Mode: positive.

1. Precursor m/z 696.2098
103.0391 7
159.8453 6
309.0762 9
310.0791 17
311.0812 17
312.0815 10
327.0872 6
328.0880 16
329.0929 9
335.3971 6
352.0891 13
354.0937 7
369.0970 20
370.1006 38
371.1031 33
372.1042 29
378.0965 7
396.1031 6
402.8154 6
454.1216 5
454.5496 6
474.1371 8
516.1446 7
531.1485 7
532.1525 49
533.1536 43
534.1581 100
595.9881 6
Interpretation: Mass differences fit C6H10O5 to 534.1581, C12H20O10 to 372.1042. By mass alone: 103.0391 C4H7O3+. tR 5.4 min.

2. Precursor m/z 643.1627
55.9653 5
108.1252 7
113.0117 7
222.2266 7
241.2761 7
275.0735 77 C9H16NaO8+
335.3141 7
335.3482 15
335.3845 12
444.5327 7
565.1306 10 C27H26NaO12+ loss of C2H6O3
643.1638 100 C29H32NaO15+ (precursor)
Interpretation: Ion C29H32NaO15+, likely [M+Na]+ of C29H32O15; structure open. A better scan would help confirm this. (p = 0.80). tR 5.1 min.

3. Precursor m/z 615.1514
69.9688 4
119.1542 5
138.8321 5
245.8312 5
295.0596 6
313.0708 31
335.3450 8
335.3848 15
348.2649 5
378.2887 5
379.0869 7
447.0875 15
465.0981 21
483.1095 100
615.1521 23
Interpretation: Mass differences fit C5H8O4 to 483.1095. Candidate ion formulas, none certain: C33H27O12+, score 0.25; C21H31N2O19+, score 0.25. tR 5.3 min.

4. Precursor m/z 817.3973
82.9273 5
173.0418 50 C5H10NaO5+
248.0050 5
331.0631 100 C11H16NaO10+
441.7033 4
746.3083 4
746.4175 6
817.3994 39 C41H62NaO15+ (precursor)
Interpretation: Ion formula probably C41H62NaO15+. (p = 0.82). tR 6.0 min.

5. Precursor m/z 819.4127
123.0981 6
173.0421 32 C5H10NaO5+
192.2156 7
222.0479 7
316.7934 6
331.0637 100 C11H16NaO10+
423.3788 7
780.8210 7
808.1801 8
819.4137 36 C41H64NaO15+ (precursor)
Interpretation: Ion formula probably C41H64NaO15+. (p = 0.85). tR 5.6 min.
Possible structures for C41H64O15 [M+Na]+ (probability): CC1(C)CCC2(C(=O)O)C(O)CC3(C)C(=CCC4C5(C)CCC(OC6OC(C(=O)O)C(OC7OCC(O)C(O)C7O)C(O)C6O)C(C)(CO)C5CCC43C)C2C1: 12%; not listed: 88%

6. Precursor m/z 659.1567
143.0317 5 C4H8NaO4+
305.0847 5 C10H18NaO9+
377.0628 6 C19H14NaO7+
415.1031 5 C21H19O9+
494.2344 5
497.1052 100 C23H22NaO11+
618.1550 23 C27H31NaO15+•
629.8898 5
659.1563 66 C29H32NaO16+ (precursor)
Interpretation: Ion C29H32NaO16+, likely [M+Na]+ of C29H32O16; structure open. (p = 0.80). tR 4.2 min.

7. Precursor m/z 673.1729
57.0753 5
105.8474 6
210.0552 5
300.8811 6
335.3235 15
335.3641 15
429.1213 5
511.1208 100 C24H24NaO11+
628.9591 5
670.5237 9
673.1743 56 C30H34NaO16+ (precursor)
Interpretation: Ion formula probably C30H34NaO16+. (p = 0.81). tR 5.1 min.

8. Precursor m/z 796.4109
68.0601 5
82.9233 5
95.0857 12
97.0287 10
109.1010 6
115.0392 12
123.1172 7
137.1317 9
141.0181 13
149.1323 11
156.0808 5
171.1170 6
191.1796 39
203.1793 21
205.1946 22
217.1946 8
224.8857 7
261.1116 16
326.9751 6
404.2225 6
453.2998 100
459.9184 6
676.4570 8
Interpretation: By mass alone: 171.1170 C13H15+, 156.0808 C11H10N+, 149.1323 C11H17+, 123.1172 C9H15+, 115.0392 C5H7O3+, 109.1010 C8H13+, 97.0287 C5H5O2+, 95.0857 C7H11+. tR 5.8 min.

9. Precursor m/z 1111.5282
84.9495 4
173.0407 6
196.0701 5
269.0628 11 C10H14NaO7+
271.7981 6
299.0734 8 C11H16NaO8+
343.0641 20 C12H16NaO10+
493.1168 100
641.4036 52
746.3522 9
881.8038 6
895.8434 6
951.4847 6 C45H75O21+
1022.0900 6
1042.4380 6
1044.6708 6
1082.8707 6
1111.5284 97 C53H84NaO23+ (precursor)
Interpretation: Ion C53H84NaO23+, likely [M+Na]+ of C53H84O23; structure open. (p = 0.96). tR 5.9 min.
Possible structures for C53H84O23 [M+Na]+ (probability): CC1(C)CCC2(C(=O)OC3OC(CO)C(O)C(O)C3O)CCC3(C)C(=CCC4C5(C)CCC(OC6OC(C(=O)O)C(O)C(OC7OC(CO)C(O)C(O)C7O)C6OC6OC(CO)C(O)C6O)C(C)(C)C5CCC43C)C2C1: 13%; CC1(C)CCC2(C(=O)OC3OC(CO)C(O)C(O)C3O)CCC3(C)C(=CCC4C5(C)CCC(OC6OC(C(=O)O)C(O)C(OC7OCC(O)C(O)C7O)C6OC6OC(CO)C(O)C(O)C6O)C(C)(C)C5CCC43C)C2C1: 10%; CC1(C)CCC2(C(=O)OC3OC(CO)C(O)C(O)C3O)CCC3(C)C(=CCC4C5(C)CCC(OC6OC(C(=O)O)C(O)C(O)C6OC6OC(CO)C(O)C(O)C6OC6OCC(O)C(O)C6O)C(C)(C)C5CCC43C)C2C1: 4%; Kalopanax-Saponin F, CC1(C)CCC2(C(=O)OC3OC(CO)C(O)C(O)C3O)CCC3(C)C(=CCC4C5(C)CCC(OC6OC(C(=O)O)C(O)C(OC7OC(CO)C(O)C(O)C7O)C6OC6OCC(O)C(O)C6O)C(C)(C)C5CCC43C)C2C1: 3%; Stipuleanoside r2, CC1(C)CCC2(C(=O)OC3OC(CO)C(O)C(O)C3O)CCC3(C)C(=CCC4C5(C)CCC(OC6OC(C(=O)O)C(OC7OC(CO)C(O)C7O)C(OC7OC(CO)C(O)C(O)C7O)C6O)C(C)(C)C5CCC43C)C2C1: 3%; not listed: 67%

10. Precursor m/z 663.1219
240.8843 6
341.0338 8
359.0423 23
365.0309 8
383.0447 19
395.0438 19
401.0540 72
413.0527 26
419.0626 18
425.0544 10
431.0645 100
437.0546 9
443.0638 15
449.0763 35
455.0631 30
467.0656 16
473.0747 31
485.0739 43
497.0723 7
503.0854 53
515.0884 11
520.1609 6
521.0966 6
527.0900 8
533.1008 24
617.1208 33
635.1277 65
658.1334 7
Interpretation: Mass differences fit CO to 635.1277. Candidate ion formulas, none certain: C20H32NaO23+, score 0.11. tR 4.8 min.

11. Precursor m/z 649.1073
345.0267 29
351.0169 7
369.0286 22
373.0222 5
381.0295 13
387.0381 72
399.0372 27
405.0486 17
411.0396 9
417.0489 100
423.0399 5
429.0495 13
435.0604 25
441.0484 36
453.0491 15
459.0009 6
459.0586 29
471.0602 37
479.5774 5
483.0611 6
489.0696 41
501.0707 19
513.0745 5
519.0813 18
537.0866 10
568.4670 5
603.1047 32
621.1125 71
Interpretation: Mass differences fit CO to 621.1125, CH2O2 to 603.1047. Candidate ion formulas, none certain: C25H29O18S+, score 0.09. tR 4.3 min.

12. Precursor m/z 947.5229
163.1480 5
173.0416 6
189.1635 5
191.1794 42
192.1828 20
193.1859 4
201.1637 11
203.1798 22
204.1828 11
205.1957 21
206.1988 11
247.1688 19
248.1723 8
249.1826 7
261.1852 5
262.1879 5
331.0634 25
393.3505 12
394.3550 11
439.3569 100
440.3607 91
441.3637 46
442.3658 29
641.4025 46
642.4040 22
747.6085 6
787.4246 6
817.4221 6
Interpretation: Ion formula C47H79O19+; adduct and structure open. A better scan would help confirm this. tR 6.2 min.

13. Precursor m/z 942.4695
73.0291 12 C3H5O2+
85.0290 16 C4H5O2+
97.0289 16 C5H5O2+
115.0392 15 C5H7O3+
127.0389 9 C6H7O3+
133.0494 6 C5H9O4+
141.0185 18 C6H5O4+
145.0494 14 C6H9O4+
159.0280 6 C6H7O5+
163.0598 7 C6H11O5+
173.1326 7 C13H17+
175.1484 6 C13H19+
177.1646 5 C13H21+
185.1323 7 C14H17+
187.1481 6 C14H19+
205.1591 5 C14H21O+
219.1384 5 C14H19O2+
231.1384 4 C15H19O2+
373.2867 5
391.2989 34 C28H39O+
393.3171 6 C28H41O+
409.3113 12 C28H41O2+
419.2945 14 C29H39O2+
437.3050 100 C29H41O3+
455.3186 6
623.1974 5 C29H35O15+
670.5563 6
899.0656 5
Interpretation: Ion C46H72NO19+, likely [M+NH4]+ of C46H68O19; structure open. (p = 0.78). tR 6.4 min.

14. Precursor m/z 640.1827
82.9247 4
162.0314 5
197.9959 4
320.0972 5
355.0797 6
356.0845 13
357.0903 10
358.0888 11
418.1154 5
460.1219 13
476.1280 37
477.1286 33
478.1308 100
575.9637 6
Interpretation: Mass differences fit C6H10O5 to 478.1308, C6H12O6 to 460.1219. Candidate ion formulas, none certain: C35H30NO11+, score 0.18. tR 4.3 min.

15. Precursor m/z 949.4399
127.0115 7
173.0417 41 C5H10NaO5+
185.0432 8
192.0018 6
212.1273 6
331.0629 85 C11H16NaO10+
335.3821 21
641.3665 100
669.9248 6
722.0001 7
778.6605 7
949.4409 53 C46H70NaO19+ (precursor)
Interpretation: Ion formula probably C46H70NaO19+. (p = 0.85). tR 5.4 min.

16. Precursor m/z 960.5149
73.0290 11 C3H5O2+
85.0289 17 C4H5O2+
95.0862 8 C7H11+
97.0287 20 C5H5O2+
109.1014 10 C8H13+
115.0390 13 C5H7O3+
119.0852 7 C9H11+
123.1168 8 C9H15+
127.0389 12 C6H7O3+
133.0499 6 C5H9O4+
141.0179 30 C6H5O4+
145.0494 29 C6H9O4+
149.1325 10 C11H17+
159.0287 12 C6H7O5+
163.0595 17 C6H11O5+
189.1635 8 C14H21+
191.1792 54 C14H23+
203.1791 31 C15H23+
205.1944 29 C15H25+
217.1589 6 C15H21O+
217.1939 16
245.1555 7
263.1630 11
265.1783 8
277.1795 7 C17H25O3+
321.0817 11 C12H17O10+
409.3453 9 C29H45O+
455.3515 100 C30H47O3+
Interpretation: Ion C47H78NO19+, likely [M+NH4]+ of C47H74O19; structure open. (p = 0.98). tR 5.6 min.
Possible structures for C47H74O19 [M+NH4]+ (probability): CC1(C)C=C2C3CCC4C5(C)CCC(OC6OC(C(=O)O)C(O)C(OC7OCC(O)C(O)C7O)C6OC6OC(CO)C(O)C(O)C6O)C(C)(C)C5CCC4(C)C3(C)CCC2(C(=O)O)C(O)C1: 14%; CC1(C)CCC2(C(=O)O)C(O)CC3(C)C(=CCC4C5(C)CCC(OC6OC(C(=O)O)C(O)C(OC7OCC(O)C(O)C7O)C6OC6OC(CO)C(O)C(O)C6O)C(C)(C)C5CCC43C)C2C1 (in silico): 7%; CC1(C)CCC2(C(=O)OC3OC(CO)C(O)C(O)C3O)C(O)CC3(C)C(=CCC4C5(C)CCC(OC6OC(C(=O)O)C(OC7OCC(O)C(O)C7O)C(O)C6O)C(C)(C)C5CCC43C)C2C1: 6%; CC1(C)CCC2(C(=O)O)CCC3(C)C(=CCC4C5(C)CCC(OC6OC(C(=O)O)C(O)C(O)C6OC6OC(CO)C(O)C(O)C6OC6OCC(O)C(O)C6O)C(C)(CO)C5CCC43C)C2C1: 3%; not listed: 70%

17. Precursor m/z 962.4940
85.0288 16 C4H5O2+
97.0286 19 C5H5O2+
109.1013 9 C8H13+
115.0392 11 C5H7O3+
127.0387 16 C6H7O3+
141.0181 25 C6H5O4+
145.0497 41 C6H9O4+
149.1320 8 C11H17+
159.0287 12 C6H7O5+
163.0597 16 C6H11O5+
177.1635 9 C13H21+
187.1472 9
189.1633 20 C14H21+
191.1796 36 C14H23+
201.7722 7
203.1795 10 C15H23+
205.1951 13 C15H25+
217.1934 7
231.1381 17 C15H19O2+
271.1711 9
321.0813 9 C12H17O10+
377.3177 7
393.3146 8 C28H41O+
421.3097 100 C29H41O2+
433.2288 7 C17H37O12+
439.3205 73 C29H43O3+
457.3320 10 C29H45O4+
799.2466 8
Interpretation: Ion C46H76NO20+, likely [M+NH4]+ of C46H72O20; structure open. (p = 0.79). tR 4.8 min.

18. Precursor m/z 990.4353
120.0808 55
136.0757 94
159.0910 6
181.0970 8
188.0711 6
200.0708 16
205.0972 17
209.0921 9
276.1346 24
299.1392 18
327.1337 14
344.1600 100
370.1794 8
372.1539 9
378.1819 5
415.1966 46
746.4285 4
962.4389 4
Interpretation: By mass alone: 159.0910 C10H11N2+, 120.0808 C8H10N+. tR 6.1 min.

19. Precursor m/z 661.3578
95.0860 18 C7H11+
109.1015 24 C8H13+
121.1012 16 C9H13+
133.1014 18 C10H13+
147.1168 13 C11H15+
149.1323 44 C11H17+
159.1172 27 C12H15+
161.1323 35 C12H17+
163.1475 13 C12H19+
173.1327 36 C13H17+
175.1479 19 C13H19+
177.1634 12 C13H21+
187.1474 41 C14H19+
189.1634 77 C14H21+
191.1791 15 C14H23+
201.1636 67 C15H21+
203.1787 32 C15H23+
205.1584 15 C14H21O+
215.1793 23 C16H23+
219.1379 18 C14H19O2+
219.1741 12 C15H23O+
231.1367 12
233.1531 35 C15H21O2+
279.1595 20 C16H23O4+
373.2359 12 C23H33O4+
421.3106 16 C29H41O2+
439.3189 13 C29H43O3+
467.3150 100 C30H43O4+
Interpretation: Ion C36H53O11+, likely [M+H]+ of C36H52O11; structure open. (p = 0.75). tR 5.6 min.

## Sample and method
Sample origin: Beta vulgaris
Mass spectrometer: Orbitrap Fusion
Setting: botanical garden, adult live plants
Material: stem
Study: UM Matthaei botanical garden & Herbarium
Keywords: Plant peptides
